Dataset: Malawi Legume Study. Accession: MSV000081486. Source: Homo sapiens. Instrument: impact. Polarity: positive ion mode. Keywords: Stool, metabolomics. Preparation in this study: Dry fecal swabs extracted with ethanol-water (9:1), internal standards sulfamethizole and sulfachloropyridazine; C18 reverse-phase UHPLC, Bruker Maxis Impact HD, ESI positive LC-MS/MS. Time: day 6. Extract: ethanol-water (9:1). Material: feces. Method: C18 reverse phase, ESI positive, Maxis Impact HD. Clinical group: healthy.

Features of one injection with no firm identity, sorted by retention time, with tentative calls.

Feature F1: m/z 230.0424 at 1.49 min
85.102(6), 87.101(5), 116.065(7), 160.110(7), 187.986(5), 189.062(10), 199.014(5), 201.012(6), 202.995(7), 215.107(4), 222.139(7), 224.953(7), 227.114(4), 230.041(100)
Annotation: Tentative composition C10H9NNaO4+. Another ion of the same compound would help confirm this.

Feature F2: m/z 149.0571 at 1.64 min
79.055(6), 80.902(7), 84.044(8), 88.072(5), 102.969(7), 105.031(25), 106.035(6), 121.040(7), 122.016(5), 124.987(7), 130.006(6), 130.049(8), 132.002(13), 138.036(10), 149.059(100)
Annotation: By mass alone: 84.044 C4H6NO+, 79.055 C6H7+.

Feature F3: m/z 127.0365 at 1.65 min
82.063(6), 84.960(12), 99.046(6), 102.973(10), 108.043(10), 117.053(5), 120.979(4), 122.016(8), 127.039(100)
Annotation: Likely inorganic or metal-containing ion. This scan alone may not settle the call.

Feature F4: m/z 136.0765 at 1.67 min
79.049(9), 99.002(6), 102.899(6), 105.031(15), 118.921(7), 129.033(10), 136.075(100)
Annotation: Tentative composition C8H10NO+. This scan alone may not settle the call.

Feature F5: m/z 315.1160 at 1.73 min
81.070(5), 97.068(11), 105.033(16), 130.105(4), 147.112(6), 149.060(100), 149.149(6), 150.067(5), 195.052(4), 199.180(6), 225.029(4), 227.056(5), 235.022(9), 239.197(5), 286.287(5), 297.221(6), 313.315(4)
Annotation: Candidate ion formulas, none certain: C11H20N2NaO7+, score 0.14. By mass alone: 147.112 C6H15N2O2+, 81.070 C6H9+.

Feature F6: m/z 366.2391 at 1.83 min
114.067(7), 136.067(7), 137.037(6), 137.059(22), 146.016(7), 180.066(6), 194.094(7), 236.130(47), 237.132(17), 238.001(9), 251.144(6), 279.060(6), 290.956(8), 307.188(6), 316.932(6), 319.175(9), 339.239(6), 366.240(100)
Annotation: Likely formula C19H31N3O4 ([M+H]+, ion C19H32N3O4+). Likely class: Phenols. This scan alone may not settle the call.
Candidates for C19H31N3O4 [M+H]+, with the chance of each: COc1cc(CCC(=O)NCCCNCCCCNC(C)=O)ccc1O (in silico): 0.18; not listed: 0.82
Annotated peaks: 114.067 C4H8N3O+; 137.059 C8H9O2+; 180.066 C9H10NO3+; 251.144 C18H19O+; 366.240 C19H32N3O4+ (precursor)

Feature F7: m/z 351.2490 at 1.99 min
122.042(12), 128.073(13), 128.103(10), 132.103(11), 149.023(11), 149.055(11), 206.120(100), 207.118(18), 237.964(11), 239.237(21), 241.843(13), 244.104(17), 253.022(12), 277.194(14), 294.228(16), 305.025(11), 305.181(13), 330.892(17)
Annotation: By mass alone: 132.103 C6H14NO2+.

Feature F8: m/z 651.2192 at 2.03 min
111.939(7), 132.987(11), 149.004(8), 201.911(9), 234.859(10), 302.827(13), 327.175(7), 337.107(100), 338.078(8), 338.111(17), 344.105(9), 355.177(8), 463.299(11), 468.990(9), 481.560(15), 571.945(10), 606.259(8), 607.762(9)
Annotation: [2M+Na]+ of C18H18O5; best candidate, uncertain: Diethylene glycol dibenzoate, O=C(OCCOCCOC(=O)c1ccccc1)c1ccccc1. Another ion of the same compound would help confirm this.
Annotated peaks: 149.004 C2H6NaO6+; 327.175 C24H23O+; 355.177 C18H27O7+

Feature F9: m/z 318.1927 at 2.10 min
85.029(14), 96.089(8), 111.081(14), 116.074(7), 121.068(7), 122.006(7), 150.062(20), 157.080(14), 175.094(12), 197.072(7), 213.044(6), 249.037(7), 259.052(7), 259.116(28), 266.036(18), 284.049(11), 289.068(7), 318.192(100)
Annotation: Composition C15H28NO6+; not identified further. This scan alone may not settle the call.

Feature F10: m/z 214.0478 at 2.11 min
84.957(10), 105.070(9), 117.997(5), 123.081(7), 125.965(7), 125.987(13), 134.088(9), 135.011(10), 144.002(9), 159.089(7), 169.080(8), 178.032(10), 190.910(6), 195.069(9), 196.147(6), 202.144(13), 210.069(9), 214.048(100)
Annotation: Tentative composition C10H9NNaO3+. Another ion of the same compound would help confirm this.

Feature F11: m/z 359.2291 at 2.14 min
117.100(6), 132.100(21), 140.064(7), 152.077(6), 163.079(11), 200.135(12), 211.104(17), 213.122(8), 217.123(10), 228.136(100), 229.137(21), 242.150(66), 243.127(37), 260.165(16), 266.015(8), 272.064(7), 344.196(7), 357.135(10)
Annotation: Tentative composition C16H31N4O5+.
Candidates for C16H30N4O5 [M+H]+, with the chance of each: Val-Gln-Leu, CC(C)CC(NC(=O)C(CCC(N)=O)NC(=O)C(N)C(C)C)C(=O)O: 0.15; Val-Gln-Ile, CCC(C)C(NC(=O)C(CCC(N)=O)NC(=O)C(N)C(C)C)C(=O)O: 0.07; not listed: 0.78
Annotated peaks: 211.104 C5H15N4O5+; 213.122 C10H17N2O3+; 217.123 C14H17O2+; 242.150 C11H20N3O3+

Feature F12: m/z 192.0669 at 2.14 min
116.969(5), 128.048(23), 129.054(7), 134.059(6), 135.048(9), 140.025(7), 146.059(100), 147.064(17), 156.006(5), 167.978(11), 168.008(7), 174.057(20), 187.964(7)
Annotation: [M+H]+ of C10H9NO3; best candidate, uncertain: (2-oxo-2,3-dihydro-1H-indol-3-yl)acetic acid, O=C(O)CC1C(O)=Nc2ccccc21. This scan alone may not settle the call.
Candidates for C10H9NO3 [M+H]+, with the chance of each: (2-oxo-2,3-dihydro-1H-indol-3-yl)acetic acid, O=C(O)CC1C(O)=Nc2ccccc21: 0.55; 5-hydroxyindole-3-acetic acid, O=C(O)Cc1c[nH]c2ccc(O)cc12: 0.04; not listed: 0.41
Annotated peaks: 134.059 C8H8NO+ (C2H2O2 lost); 146.059 C9H8NO+ (CH2O2 lost)

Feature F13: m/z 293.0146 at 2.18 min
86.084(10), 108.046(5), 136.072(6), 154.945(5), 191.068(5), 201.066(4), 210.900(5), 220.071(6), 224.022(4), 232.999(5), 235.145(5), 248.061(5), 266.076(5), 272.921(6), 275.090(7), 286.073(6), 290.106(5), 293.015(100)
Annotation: Tentative composition C9H10N4NaO2S2+. This scan alone may not settle the call.

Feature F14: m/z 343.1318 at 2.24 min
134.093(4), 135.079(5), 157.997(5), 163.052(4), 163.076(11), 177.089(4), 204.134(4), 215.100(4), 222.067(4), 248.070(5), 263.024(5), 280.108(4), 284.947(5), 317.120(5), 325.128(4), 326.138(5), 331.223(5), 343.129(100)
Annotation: Tentative composition C18H19N2O5+. This scan alone may not settle the call.

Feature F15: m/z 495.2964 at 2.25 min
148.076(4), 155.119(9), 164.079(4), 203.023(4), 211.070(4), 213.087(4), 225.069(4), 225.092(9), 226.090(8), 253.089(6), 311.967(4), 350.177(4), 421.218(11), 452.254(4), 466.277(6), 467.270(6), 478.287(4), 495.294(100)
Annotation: Composition C28H39N4O4+; not identified further. This scan alone may not settle the call.

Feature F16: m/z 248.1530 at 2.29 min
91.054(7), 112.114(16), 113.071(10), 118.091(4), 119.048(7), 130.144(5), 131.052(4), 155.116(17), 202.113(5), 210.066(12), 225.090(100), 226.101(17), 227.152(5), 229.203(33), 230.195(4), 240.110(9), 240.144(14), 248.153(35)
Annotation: By mass alone: 113.071 C5H9N2O+.

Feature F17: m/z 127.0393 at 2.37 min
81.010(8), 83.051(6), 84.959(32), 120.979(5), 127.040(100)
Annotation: Tentative composition C6H7O3+.

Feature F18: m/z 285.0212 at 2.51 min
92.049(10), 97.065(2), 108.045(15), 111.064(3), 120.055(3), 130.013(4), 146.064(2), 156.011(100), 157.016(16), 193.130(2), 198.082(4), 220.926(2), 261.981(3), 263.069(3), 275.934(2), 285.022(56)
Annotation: [M+H]+ of C10H9ClN4O2S, probably Sulfachloropyridazine, Nc1ccc(S(=O)(=O)Nc2ccc(Cl)nn2)cc1.
Candidates for C10H9ClN4O2S [M+H]+, with the chance of each: Sulfachloropyridazine, Nc1ccc(S(=O)(=O)Nc2ccc(Cl)nn2)cc1: 0.87; Sulfaclozine, Nc1ccc(S(=O)(=O)Nc2cncc(Cl)n2)cc1: 0.04; not listed: 0.09
Annotated peaks: 92.049 C6H6N+ from *c1ccc(N)cc1; 108.045 C6H6NO+; 156.011 C6H6NO2S+ from *S(=O)(=O)c1ccc(N)cc1; 285.022 C10H10ClN4O2S+ (precursor)

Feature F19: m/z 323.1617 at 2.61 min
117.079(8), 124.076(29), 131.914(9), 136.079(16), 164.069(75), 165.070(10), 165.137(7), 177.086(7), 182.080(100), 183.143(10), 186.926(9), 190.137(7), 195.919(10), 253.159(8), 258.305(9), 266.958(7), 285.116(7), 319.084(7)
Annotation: Tentative composition C16H23N2O5+.
Annotated peaks: 124.076 C7H10NO+; 177.086 C6H13N2O4+; 182.080 C9H12NO3+

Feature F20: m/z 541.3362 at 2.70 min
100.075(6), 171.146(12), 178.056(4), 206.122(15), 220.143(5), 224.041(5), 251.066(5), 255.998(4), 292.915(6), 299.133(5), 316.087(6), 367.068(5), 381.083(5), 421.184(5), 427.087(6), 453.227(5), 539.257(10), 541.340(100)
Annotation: Tentative composition C30H45N4O5+. This scan alone may not settle the call.

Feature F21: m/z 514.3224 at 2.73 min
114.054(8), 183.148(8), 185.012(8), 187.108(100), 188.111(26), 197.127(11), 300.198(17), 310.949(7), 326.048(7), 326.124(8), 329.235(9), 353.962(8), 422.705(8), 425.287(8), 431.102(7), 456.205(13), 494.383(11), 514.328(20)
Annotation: Likely formula C24H43N5O7 ([M+H]+, ion C24H44N5O7+). This scan alone may not settle the call.
Annotated peaks: 183.148 C10H19N2O+; 187.108 C8H15N2O3+; 326.124 C15H20NO7+; 514.328 C24H44N5O7+ (precursor)

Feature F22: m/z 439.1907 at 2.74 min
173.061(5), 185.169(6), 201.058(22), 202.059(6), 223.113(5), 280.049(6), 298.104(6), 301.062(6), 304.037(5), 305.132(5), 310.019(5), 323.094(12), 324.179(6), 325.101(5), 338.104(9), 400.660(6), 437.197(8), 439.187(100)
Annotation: Tentative composition C24H27N2O6+. This scan alone may not settle the call.

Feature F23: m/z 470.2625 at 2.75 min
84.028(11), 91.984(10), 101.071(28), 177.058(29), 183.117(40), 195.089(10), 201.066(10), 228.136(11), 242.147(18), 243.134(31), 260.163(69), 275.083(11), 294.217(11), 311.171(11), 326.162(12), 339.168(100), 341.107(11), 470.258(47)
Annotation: Likely formula C26H35N3O5 ([M+H]+, ion C26H36N3O5+). This scan alone may not settle the call.
Candidates for C26H35N3O5 [M+H]+, with the chance of each: COc1cc(C=CC(=O)NCCCCNCCCNC(=O)CCc2ccc(O)cc2)ccc1O (in silico): 0.11; COc1cc(C=CC(=O)NCCCNCCCCNC(=O)CCc2ccc(O)cc2)ccc1O (in silico): 0.06; not listed: 0.83
Annotated peaks: 101.071 C4H9N2O+; 183.117 C14H15+; 201.066 C11H9N2O2+; 243.134 C11H19N2O4+; 260.163 C16H22NO2+; 294.217 C16H28N3O2+; 339.168 C20H23N2O3+

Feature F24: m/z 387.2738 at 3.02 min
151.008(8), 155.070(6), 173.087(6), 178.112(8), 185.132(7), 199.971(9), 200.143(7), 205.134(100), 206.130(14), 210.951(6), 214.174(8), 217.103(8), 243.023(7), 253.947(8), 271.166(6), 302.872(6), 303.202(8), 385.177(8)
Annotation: Composition C20H36N4NaO2+; not identified further. This scan alone may not settle the call.
Annotated peaks: 185.132 C14H17+; 200.143 C14H18N+; 205.134 C12H17N2O+; 271.166 C16H24NaO2+; 303.202 C16H28N2NaO2+ (C4H8N2 lost)

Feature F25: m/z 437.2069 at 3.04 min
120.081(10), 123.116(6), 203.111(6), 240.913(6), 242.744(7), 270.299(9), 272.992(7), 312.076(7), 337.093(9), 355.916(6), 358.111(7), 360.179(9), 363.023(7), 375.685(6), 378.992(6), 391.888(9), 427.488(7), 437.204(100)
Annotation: Tentative composition C23H30N2NaO5+. This scan alone may not settle the call.
